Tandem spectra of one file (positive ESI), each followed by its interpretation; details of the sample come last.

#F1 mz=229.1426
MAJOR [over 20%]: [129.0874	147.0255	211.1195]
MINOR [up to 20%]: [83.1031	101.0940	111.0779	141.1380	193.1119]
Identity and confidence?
Tentative composition C12H21O4+. A better scan would help confirm this. Much of the strong signal is not assigned to this ion. Eluted at 1.4 min.

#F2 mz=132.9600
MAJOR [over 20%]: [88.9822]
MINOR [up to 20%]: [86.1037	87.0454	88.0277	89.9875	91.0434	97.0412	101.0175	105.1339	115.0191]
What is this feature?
Likely inorganic or metal-containing ion. A better scan would help confirm this. Confidence 0.78. Eluted at 0.2 min.

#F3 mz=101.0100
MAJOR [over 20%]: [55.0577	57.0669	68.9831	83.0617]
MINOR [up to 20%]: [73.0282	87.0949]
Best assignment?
Likely inorganic or metal-containing ion. A better scan would help confirm this. Confidence 0.69. Eluted at 1.5 min.

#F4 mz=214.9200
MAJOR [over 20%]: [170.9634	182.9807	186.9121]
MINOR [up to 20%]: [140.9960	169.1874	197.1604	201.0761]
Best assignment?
Likely inorganic or metal-containing ion. A better scan would help confirm this. Confidence 0.78. Eluted at 1.6 min.

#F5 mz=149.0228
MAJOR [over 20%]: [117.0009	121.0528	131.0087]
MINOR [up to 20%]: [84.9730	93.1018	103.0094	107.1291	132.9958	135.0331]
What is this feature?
Tentative composition C8H5O3+. A better scan would help confirm this. Much of the strong signal is not assigned to this ion. Eluted at 1.5 min.

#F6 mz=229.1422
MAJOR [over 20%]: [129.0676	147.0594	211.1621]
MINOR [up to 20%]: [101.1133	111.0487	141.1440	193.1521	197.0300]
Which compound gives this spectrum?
Ion formula C12H21O4+; adduct and structure open. A better scan would help confirm this. Much of the strong signal is not assigned to this ion. Eluted at 0.1 min.

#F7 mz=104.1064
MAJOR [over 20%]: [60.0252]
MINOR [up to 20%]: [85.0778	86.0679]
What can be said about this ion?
Ion formula C5H14NO+; adduct and structure open. A better scan would help confirm this. Much of the strong signal is not assigned to this ion. Eluted at 1.9 min.

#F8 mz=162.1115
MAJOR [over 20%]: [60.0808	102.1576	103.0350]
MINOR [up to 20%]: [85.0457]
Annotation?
Tentative composition C7H16NO3+. A better scan would help confirm this. Much of the strong signal is not assigned to this ion. Eluted at 1.9 min.

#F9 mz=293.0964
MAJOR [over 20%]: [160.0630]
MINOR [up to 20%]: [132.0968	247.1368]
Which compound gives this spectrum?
[M+H]+ of C10H16N2O8, probably EDTA, O=C(O)CN(CCN(CC(=O)O)CC(=O)O)CC(=O)O. Likely class: Carboxylic acids and derivatives. A better scan would help confirm this. Confidence 0.78. Eluted at 2.0 min.
Chance of each structure for C10H16N2O8 [M+H]+: EDTA, O=C(O)CN(CCN(CC(=O)O)CC(=O)O)CC(=O)O (0.78) | none of these (0.22)

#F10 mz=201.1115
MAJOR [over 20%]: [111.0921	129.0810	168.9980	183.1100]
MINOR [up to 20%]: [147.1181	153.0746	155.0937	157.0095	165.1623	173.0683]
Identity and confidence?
Tentative composition C10H17O4+. A better scan would help confirm this. Much of the strong signal is not assigned to this ion. Eluted at 0.7 min.

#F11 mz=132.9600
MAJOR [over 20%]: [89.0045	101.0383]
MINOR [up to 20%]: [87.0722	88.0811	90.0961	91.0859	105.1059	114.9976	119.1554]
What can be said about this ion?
Likely inorganic or metal-containing ion. A better scan would help confirm this. Confidence 0.78. Eluted at 1.4 min.

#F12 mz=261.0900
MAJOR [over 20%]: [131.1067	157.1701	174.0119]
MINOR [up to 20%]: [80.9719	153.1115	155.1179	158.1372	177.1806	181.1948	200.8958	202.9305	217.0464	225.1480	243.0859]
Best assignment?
Tentative composition C8H18N2NaO4S+. A better scan would help confirm this. Much of the strong signal is not assigned to this ion. Eluted at 1.9 min.

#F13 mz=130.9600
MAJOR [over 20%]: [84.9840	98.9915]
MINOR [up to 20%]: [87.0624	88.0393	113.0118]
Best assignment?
Likely inorganic or metal-containing ion. A better scan would help confirm this. Confidence 0.78. Eluted at 1.5 min.

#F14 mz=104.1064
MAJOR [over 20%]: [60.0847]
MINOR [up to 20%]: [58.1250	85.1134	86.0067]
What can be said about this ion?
Ion formula C5H14NO+; adduct and structure open. A better scan would help confirm this. Much of the strong signal is not assigned to this ion. Eluted at 1.9 min.

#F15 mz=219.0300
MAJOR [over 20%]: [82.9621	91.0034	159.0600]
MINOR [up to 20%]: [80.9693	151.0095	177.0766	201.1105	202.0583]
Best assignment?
Likely inorganic or metal-containing ion. A better scan would help confirm this. Confidence 0.78. Eluted at 1.8 min.

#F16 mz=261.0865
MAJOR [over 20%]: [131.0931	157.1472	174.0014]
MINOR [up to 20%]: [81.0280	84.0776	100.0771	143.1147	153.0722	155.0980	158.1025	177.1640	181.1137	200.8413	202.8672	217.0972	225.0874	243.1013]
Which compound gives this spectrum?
Ion formula C8H18N2NaO4S+; adduct and structure open. A better scan would help confirm this. Much of the strong signal is not assigned to this ion. Eluted at 1.9 min.

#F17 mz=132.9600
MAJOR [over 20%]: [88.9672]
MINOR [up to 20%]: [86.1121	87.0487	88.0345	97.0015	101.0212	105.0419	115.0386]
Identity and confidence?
Likely inorganic or metal-containing ion. Confidence 0.80. Eluted at 1.0 min.

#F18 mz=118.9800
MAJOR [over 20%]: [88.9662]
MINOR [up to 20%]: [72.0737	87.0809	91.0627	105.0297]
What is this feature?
Likely inorganic or metal-containing ion. A better scan would help confirm this. Confidence 0.78. Eluted at 0.4 min.

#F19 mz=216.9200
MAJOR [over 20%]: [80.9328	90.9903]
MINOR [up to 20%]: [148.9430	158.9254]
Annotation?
Likely inorganic or metal-containing ion. Confidence 0.80. Eluted at 1.8 min.

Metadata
MS platform: LTQ Orbitrap Velos (Thermo Scientific)
Run type: pooled QC
Title: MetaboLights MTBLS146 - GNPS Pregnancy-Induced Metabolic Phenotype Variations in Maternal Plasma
